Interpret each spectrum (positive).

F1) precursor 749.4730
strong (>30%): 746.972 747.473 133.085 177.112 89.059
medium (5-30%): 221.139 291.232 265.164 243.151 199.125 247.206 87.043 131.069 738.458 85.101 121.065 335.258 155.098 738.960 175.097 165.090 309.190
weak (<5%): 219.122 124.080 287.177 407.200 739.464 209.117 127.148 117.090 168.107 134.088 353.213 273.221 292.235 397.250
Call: Low-mass fragments fit 89.059 C4H9O2+, 85.101 C6H13+. Commonly read as 89.059 (polyethylene glycol unit), though other structures fit. It comes off at 6.2 min.

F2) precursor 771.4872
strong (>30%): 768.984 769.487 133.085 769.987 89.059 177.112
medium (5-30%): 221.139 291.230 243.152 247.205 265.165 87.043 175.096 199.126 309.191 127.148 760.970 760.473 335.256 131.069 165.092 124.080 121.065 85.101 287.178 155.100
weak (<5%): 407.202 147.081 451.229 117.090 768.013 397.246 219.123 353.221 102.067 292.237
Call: Best ion formula, uncertain: C39H72NaO13+. This scan alone may not settle the call. It comes off at 6.2 min.

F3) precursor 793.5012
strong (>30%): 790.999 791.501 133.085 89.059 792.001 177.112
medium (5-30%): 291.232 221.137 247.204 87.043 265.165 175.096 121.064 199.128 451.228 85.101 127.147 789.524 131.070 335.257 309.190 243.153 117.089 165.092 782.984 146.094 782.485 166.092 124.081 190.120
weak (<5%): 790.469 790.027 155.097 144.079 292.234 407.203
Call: Low-mass fragments fit 165.092 C10H13O2+, 127.147 C9H19+, 89.059 C4H9O2+, 87.043 C4H7O2+, 85.101 C6H13+. Commonly read as 89.059 (polyethylene glycol unit), though other structures fit. It comes off at 6.2 min.

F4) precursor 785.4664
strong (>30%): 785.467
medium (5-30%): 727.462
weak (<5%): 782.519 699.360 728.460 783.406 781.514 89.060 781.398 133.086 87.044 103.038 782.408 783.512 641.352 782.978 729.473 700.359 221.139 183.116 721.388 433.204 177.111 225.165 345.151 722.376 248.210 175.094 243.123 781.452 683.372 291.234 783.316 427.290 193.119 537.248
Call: Low-mass fragments fit 103.038 C4H7O3+, 89.060 C4H9O2+, 87.044 C4H7O2+. Commonly read as 89.060 (polyethylene glycol unit), though other structures fit. It comes off at 6.4 min.

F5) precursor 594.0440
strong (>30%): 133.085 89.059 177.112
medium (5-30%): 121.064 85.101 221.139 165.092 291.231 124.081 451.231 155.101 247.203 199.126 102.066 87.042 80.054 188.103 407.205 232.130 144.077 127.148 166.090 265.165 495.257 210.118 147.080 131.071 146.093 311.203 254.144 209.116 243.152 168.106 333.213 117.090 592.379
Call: Low-mass fragments fit 165.092 C10H13O2+, 131.071 C6H11O3+, 127.148 C9H19+, 89.059 C4H9O2+, 85.101 C6H13+. Commonly read as 89.059 (polyethylene glycol unit), though other structures fit. It comes off at 6.2 min.

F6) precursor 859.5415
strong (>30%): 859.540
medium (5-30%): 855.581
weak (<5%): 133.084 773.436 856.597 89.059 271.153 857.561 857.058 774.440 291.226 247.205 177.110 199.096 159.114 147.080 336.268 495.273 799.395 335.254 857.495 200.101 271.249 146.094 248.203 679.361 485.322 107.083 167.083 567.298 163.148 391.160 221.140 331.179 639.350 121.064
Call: Best ion formula, uncertain: C43H80NaO15+. This scan alone may not settle the call. It comes off at 6.3 min.

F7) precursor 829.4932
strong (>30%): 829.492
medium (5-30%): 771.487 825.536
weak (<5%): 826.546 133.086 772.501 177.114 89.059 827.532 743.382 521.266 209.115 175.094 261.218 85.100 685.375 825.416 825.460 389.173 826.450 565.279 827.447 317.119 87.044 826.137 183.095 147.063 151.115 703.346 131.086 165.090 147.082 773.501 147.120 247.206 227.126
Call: Low-mass fragments fit 131.086 C10H11+, 89.059 C4H9O2+, 87.044 C4H7O2+. Commonly read as 89.059 (polyethylene glycol unit), though other structures fit. It comes off at 6.3 min.

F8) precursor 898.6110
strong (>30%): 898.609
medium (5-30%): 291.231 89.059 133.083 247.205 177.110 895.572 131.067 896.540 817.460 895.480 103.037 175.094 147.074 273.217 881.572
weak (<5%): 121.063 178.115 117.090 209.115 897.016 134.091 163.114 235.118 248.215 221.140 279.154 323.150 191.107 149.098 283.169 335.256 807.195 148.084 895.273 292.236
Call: Best ion formula, uncertain: C45H88NO16+. This scan alone may not settle the call. It comes off at 6.3 min.

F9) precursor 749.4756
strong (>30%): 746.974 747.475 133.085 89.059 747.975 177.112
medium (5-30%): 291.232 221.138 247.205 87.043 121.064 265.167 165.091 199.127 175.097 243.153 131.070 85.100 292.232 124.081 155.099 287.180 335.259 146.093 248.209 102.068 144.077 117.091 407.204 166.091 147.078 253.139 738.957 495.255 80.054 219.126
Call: Low-mass fragments fit 165.091 C10H13O2+, 117.091 C6H13O2+, 89.059 C4H9O2+, 87.043 C4H7O2+, 85.100 C6H13+. Commonly read as 89.059 (polyethylene glycol unit), though other structures fit. It comes off at 6.2 min.

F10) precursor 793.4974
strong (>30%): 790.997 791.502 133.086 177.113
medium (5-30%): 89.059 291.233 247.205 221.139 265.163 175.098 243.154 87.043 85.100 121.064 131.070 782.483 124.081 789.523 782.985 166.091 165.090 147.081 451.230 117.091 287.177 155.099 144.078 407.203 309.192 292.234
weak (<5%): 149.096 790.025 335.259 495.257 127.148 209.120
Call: Low-mass fragments fit 89.059 C4H9O2+, 85.100 C6H13+. Commonly read as 89.059 (polyethylene glycol unit), though other structures fit. It comes off at 6.2 min.

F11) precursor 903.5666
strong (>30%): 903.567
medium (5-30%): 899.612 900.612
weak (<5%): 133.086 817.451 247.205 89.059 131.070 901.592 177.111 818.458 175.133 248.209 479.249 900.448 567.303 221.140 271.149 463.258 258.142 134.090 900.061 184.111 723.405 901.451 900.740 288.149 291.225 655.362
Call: Best ion formula, uncertain: C45H84NaO16+. This ion alone may not settle the call. It comes off at 6.3 min.

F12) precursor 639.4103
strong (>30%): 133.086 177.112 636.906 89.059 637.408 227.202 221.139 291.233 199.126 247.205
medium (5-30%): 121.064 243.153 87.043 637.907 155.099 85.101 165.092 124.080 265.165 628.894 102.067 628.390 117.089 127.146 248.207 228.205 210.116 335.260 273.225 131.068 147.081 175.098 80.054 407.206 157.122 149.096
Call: Tentatively Nonoxynol-9, CCCCCCCCCc1ccc(OCCOCCOCCOCCOCCOCCOCCOCCOCCO)cc1 (C33H60O10, [M+Na]+). It comes off at 6.2 min.
Peaks: 85.101: C6H13+; 89.059: C4H9O2+; 121.064: C8H9O+; 147.081: C10H11O+; 149.096: C10H13O+; 157.122: C9H17O2+; 221.139: C10H21O5+; 227.202: C14H27O2+; 247.205: C17H27O+; 265.165: C12H25O6+; 291.233: C19H31O2+
Candidates for C33H60O10 [M+Na]+, with the chance of each: Nonoxynol-9, CCCCCCCCCc1ccc(OCCOCCOCCOCCOCCOCCOCCOCCOCCO)cc1 0.65; something else 0.35

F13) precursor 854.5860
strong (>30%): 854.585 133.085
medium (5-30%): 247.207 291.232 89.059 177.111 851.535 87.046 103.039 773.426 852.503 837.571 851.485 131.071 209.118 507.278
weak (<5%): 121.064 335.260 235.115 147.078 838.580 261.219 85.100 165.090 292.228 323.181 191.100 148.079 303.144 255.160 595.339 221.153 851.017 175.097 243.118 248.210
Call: Tentatively CCCCCCCCCc1ccc(OCCOCCOCCOCCOCCOCCOCCOCCOCCOCCOCCOCCOCCOCCO)cc1 (C43H80O15, [M+NH4]+). This scan alone may not settle the call. It comes off at 6.3 min.
Peaks: 89.059: C4H9O2+; 103.039: C4H7O3+; 121.064: C8H9O+; 175.097: C8H15O4+; 209.118: C15H15N+•; 221.153: C14H21O2+; 255.160: C14H23O4+; 291.232: C19H31O2+; 292.228: C18H30NO2+; 303.144: C14H23O7+; 335.260: C24H33N+•; 507.278: C24H43O11+; 854.585: precursor
Candidates for C43H80O15 [M+NH4]+, with the chance of each: CCCCCCCCCc1ccc(OCCOCCOCCOCCOCCOCCOCCOCCOCCOCCOCCOCCOCCOCCO)cc1 0.62; something else 0.38

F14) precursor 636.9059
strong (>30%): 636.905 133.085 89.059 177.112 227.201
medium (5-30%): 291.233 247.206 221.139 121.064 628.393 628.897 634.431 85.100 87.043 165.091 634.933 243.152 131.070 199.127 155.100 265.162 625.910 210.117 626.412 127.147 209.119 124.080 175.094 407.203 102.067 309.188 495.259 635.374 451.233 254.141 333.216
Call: Low-mass fragments fit 131.070 C6H11O3+, 127.147 C9H19+, 89.059 C4H9O2+, 87.043 C4H7O2+. Commonly read as 89.059 (polyethylene glycol unit), though other structures fit. It comes off at 6.3 min.

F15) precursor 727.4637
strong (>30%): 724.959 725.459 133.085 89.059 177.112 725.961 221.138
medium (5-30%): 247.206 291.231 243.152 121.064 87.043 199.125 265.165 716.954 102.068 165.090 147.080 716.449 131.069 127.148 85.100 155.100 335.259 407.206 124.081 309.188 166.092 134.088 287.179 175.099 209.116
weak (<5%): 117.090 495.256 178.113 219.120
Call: Low-mass fragments fit 127.148 C9H19+, 89.059 C4H9O2+, 87.043 C4H7O2+, 85.100 C6H13+. Commonly read as 89.059 (polyethylene glycol unit), though other structures fit. It comes off at 6.2 min.

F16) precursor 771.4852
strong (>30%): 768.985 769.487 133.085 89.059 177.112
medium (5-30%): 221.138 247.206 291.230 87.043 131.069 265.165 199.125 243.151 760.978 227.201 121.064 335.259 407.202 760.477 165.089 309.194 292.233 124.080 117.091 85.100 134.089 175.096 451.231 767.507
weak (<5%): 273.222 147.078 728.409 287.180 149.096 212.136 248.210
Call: Best ion formula, uncertain: C39H72NaO13+. This scan alone may not settle the call. It comes off at 6.2 min.
Peaks: 87.043: C4H7O2+; 89.059: C4H9O2+; 117.091: C6H13O2+; 121.064: C8H9O+; 131.069: C6H11O3+; 147.078: C8H12NaO+; 149.096: C10H13O+; 175.096: C8H15O4+; 221.138: C10H21O5+; 227.201: C14H27O2+; 247.206: C17H27O+; 265.165: C12H25O6+; 273.222: C19H29O+; 287.180: C22H23+; 335.259: C21H35O3+; 451.231: C22H36NaO8+
Candidates for C39H72O13 [M+Na]+, with the chance of each: CCCCCCCCCc1ccc(OCCOCCOCCOCCOCCOCCOCCOCCOCCOCCOCCOCCO)cc1 0.30; CCCCCCC(C)(C)c1ccc(OCCOCCOCCOCCOCCOCCOCCOCCOCCOCCOCCOCCO)cc1 0.05; something else 0.65

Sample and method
Organism: Homo sapiens
Instrument: maXis impact HD
Sample: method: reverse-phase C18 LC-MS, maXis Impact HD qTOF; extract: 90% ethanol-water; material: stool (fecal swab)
Study: American Gut Phase 1 - Metabolomics
Keywords: human, stool, fecal, metabolome
Accession: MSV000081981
